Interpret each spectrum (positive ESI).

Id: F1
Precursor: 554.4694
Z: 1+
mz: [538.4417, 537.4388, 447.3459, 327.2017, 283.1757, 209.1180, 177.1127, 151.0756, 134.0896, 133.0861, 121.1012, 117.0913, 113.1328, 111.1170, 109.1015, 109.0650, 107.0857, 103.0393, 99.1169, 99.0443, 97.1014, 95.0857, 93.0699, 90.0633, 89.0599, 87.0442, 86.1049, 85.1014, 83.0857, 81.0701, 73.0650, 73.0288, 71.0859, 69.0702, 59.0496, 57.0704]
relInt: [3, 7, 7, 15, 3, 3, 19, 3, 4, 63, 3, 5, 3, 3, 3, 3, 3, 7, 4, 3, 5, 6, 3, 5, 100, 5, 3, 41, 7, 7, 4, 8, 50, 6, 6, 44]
Fragments with one fitting formula: 103.0393 C4H7O3+, 97.1014 C7H13+, 95.0857 C7H11+, 89.0599 C4H9O2+, 87.0442 C4H7O2+, 85.1014 C6H13+, 83.0857 C6H11+, 81.0701 C6H9+, 73.0288 C3H5O2+, 71.0859 C5H11+, 69.0702 C5H9+, 59.0496 C3H7O+, 57.0704 C4H9+. Possible markers: 89.0599 (polyethylene glycol unit). No formula scored well. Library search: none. Eluted at 4.9 min.

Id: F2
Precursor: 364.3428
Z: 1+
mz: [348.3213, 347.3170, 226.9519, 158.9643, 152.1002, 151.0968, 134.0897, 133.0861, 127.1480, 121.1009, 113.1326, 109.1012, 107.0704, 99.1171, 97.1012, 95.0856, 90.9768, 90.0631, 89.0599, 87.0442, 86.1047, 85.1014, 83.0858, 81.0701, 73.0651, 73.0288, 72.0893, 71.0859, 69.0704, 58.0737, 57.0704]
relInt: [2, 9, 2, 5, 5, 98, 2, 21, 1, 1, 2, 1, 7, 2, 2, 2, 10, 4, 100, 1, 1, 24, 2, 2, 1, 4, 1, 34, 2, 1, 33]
[M+NH4]+ of C20H42O4; probably 2-[2-(2-tetradecoxyethoxy)ethoxy]ethanol, CCCCCCCCCCCCCCOCCOCCOCCO or a near isomer. Likely class: Organooxygen compounds. Eluted at 5.0 min.
Ranked candidates for C20H42O4 [M+NH4]+: 2-[2-(2-tetradecoxyethoxy)ethoxy]ethanol, CCCCCCCCCCCCCCOCCOCCOCCO 70% | something else 30%
Peak assignments: m/z 347.3170 C20H43O4+ | m/z 151.0968 C6H15O4+ | m/z 107.0704 C4H11O3+ | m/z 85.1014 C6H13+ | m/z 71.0859 C5H11+ | m/z 57.0704 C4H9+

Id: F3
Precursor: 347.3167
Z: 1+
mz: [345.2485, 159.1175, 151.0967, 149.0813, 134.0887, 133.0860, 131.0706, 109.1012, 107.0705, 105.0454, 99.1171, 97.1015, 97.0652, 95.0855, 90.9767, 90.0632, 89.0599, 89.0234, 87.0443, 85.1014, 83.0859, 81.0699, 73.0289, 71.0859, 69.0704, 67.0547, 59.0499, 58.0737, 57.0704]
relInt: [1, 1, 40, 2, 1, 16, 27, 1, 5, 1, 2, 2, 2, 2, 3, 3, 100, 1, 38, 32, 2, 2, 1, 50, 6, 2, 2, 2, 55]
[M+H]+ of C20H42O4; a weak lead is 2-[2-(2-tetradecoxyethoxy)ethoxy]ethanol, CCCCCCCCCCCCCCOCCOCCOCCO or something close to it. Likely class: Organooxygen compounds. Eluted at 5.0 min.
Ranked candidates for C20H42O4 [M+H]+: 2-[2-(2-tetradecoxyethoxy)ethoxy]ethanol, CCCCCCCCCCCCCCOCCOCCOCCO 69% | something else 31%
Peak assignments: m/z 151.0967 C6H15O4+ | m/z 131.0706 C6H11O3+ | m/z 107.0705 C4H11O3+ | m/z 87.0443 C4H7O2+ | m/z 85.1014 C6H13+ | m/z 71.0859 C5H11+ | m/z 69.0704 C5H9+ | m/z 57.0704 C4H9+

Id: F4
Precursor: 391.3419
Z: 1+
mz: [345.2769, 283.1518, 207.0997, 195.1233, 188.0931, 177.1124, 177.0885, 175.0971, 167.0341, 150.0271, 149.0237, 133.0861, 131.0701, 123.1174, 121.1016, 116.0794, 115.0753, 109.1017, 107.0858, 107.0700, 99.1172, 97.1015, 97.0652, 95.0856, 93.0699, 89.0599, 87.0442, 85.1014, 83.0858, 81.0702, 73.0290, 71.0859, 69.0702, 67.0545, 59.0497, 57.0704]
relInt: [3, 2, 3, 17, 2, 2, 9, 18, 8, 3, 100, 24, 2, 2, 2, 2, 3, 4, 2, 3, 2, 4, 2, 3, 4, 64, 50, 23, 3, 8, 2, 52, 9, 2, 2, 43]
C22H47O5+; most likely C22H46O5 as [M+H]+. No structure assigned. Likely class: Organooxygen compounds. Eluted at 5.0 min.
Ranked candidates for C22H46O5 [M+H]+: 2-[2-[2-(2-tetradecoxyethoxy)ethoxy]ethoxy]ethanol, CCCCCCCCCCCCCCOCCOCCOCCOCCO 46% | something else 54%
Peak assignments: m/z 195.1233 C8H19O5+ | m/z 175.0971 C8H15O4+ | m/z 93.0699 C7H9+ | m/z 87.0442 C4H7O2+ | m/z 85.1014 C6H13+ | m/z 81.0702 C6H9+ | m/z 71.0859 C5H11+ | m/z 69.0702 C5H9+ | m/z 57.0704 C4H9+

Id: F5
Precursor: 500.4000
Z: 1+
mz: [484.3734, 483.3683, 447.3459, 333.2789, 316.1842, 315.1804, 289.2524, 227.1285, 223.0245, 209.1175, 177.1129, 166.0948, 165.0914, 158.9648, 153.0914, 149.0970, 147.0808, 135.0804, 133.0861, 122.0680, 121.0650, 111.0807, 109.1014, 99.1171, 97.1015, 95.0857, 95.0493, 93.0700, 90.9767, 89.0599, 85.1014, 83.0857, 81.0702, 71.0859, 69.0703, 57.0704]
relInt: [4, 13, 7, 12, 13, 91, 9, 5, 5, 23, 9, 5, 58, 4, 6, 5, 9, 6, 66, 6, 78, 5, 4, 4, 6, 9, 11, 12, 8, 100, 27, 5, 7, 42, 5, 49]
Fragments with one fitting formula: 149.0970 C10H13O+, 97.1015 C7H13+, 95.0857 C7H11+, 93.0700 C7H9+, 89.0599 C4H9O2+, 85.1014 C6H13+, 83.0857 C6H11+, 81.0702 C6H9+, 71.0859 C5H11+, 69.0703 C5H9+, 57.0704 C4H9+. Possible markers: 89.0599 (polyethylene glycol unit). No formula scored well. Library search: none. Eluted at 5.0 min.

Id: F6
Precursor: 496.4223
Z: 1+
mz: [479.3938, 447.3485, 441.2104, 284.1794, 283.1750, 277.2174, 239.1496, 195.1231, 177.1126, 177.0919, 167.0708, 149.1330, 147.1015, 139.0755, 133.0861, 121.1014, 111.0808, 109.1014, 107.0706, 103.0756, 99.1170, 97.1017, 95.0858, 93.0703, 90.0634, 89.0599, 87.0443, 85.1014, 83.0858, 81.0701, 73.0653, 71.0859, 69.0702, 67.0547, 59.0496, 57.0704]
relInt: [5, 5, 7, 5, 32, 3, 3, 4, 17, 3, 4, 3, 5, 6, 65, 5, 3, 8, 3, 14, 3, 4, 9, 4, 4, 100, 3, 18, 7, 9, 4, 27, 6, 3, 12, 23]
[M+NH4]+ of C26H54O7; a weak lead is 3,6,9,12,15,18-Hexaoxadotriacontan-1-ol, CCCCCCCCCCCCCCOCCOCCOCCOCCOCCOCCO or something close to it. Likely class: Organooxygen compounds. Eluted at 5.0 min.
Ranked candidates for C26H54O7 [M+NH4]+: 3,6,9,12,15,18-Hexaoxadotriacontan-1-ol, CCCCCCCCCCCCCCOCCOCCOCCOCCOCCOCCO 55% | something else 45%
Peak assignments: m/z 479.3938 C26H55O7+ | m/z 283.1750 C12H27O7+ | m/z 147.1015 C7H15O3+ | m/z 139.0755 C8H11O2+ | m/z 109.1014 C8H13+ | m/z 103.0756 C5H11O2+ | m/z 97.1017 C7H13+ | m/z 95.0858 C7H11+ | m/z 85.1014 C6H13+ | m/z 83.0858 C6H11+ | m/z 81.0701 C6H9+ | m/z 71.0859 C5H11+ | m/z 69.0702 C5H9+ | m/z 59.0496 C3H7O+ | m/z 57.0704 C4H9+

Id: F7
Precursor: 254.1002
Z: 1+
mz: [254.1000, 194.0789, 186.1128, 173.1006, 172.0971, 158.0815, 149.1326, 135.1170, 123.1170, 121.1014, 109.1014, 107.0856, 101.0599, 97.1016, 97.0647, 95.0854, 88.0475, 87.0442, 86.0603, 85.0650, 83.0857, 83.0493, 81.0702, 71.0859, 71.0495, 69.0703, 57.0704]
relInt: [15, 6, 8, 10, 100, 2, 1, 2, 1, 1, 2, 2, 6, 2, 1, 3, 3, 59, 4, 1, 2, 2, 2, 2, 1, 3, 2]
Tentatively 2-[acetyl(2-acetyloxyethyl)amino]ethyl acetate, CC(=O)OCCN(CCOC(C)=O)C(C)=O (C10H17NO5, [M+Na]+). Eluted at 5.0 min.
Ranked candidates for C10H17NO5 [M+Na]+: 2-[acetyl(2-acetyloxyethyl)amino]ethyl acetate, CC(=O)OCCN(CCOC(C)=O)C(C)=O 64% | something else 36%
Peak assignments: m/z 254.1000 precursor | m/z 194.0789 C8H13NNaO3+ | m/z 186.1128 C9H16NO3+ | m/z 172.0971 C8H14NO3+ | m/z 101.0599 C5H9O2+ | m/z 87.0442 C4H7O2+

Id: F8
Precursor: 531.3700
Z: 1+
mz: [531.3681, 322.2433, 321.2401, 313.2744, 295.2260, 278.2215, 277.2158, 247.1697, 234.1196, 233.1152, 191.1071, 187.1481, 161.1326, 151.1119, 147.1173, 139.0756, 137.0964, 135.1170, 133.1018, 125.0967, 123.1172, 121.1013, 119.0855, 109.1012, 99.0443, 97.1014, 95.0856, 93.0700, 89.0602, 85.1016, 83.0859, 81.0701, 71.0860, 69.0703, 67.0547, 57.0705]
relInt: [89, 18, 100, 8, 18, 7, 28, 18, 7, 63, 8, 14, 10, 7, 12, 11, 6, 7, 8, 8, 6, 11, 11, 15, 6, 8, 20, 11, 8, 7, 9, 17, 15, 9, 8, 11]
Best ion formula, uncertain: C30H52NaO6+. Another ion of the same compound would help confirm this. Eluted at 5.0 min.
Peak assignments: m/z 531.3681 precursor | m/z 321.2401 C18H34NaO3+ | m/z 313.2744 C19H37O3+ | m/z 247.1697 C16H23O2+ | m/z 233.1152 C12H18NaO3+ | m/z 191.1071 C12H15O2+ | m/z 187.1481 C14H19+ | m/z 161.1326 C12H17+ | m/z 151.1119 C10H15O+ | m/z 147.1173 C11H15+ | m/z 139.0756 C8H11O2+ | m/z 137.0964 C9H13O+ | m/z 135.1170 C10H15+ | m/z 133.1018 C10H13+ | m/z 123.1172 C9H15+ | m/z 119.0855 C9H11+ | m/z 109.1012 C8H13+ | m/z 99.0443 C5H7O2+ | m/z 97.1014 C7H13+ | m/z 95.0856 C7H11+ | m/z 93.0700 C7H9+ | m/z 85.1016 C6H13+ | m/z 83.0859 C6H11+ | m/z 81.0701 C6H9+ | m/z 71.0860 C5H11+ | m/z 69.0703 C5H9+ | m/z 67.0547 C5H7+ | m/z 57.0705 C4H9+

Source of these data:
Organism: Homo sapiens
Mass spectrometer: Q Exactive
Method: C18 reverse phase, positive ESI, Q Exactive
Material: arm skin swab
Time: day 2
Extract: ethanol-water (9:1)
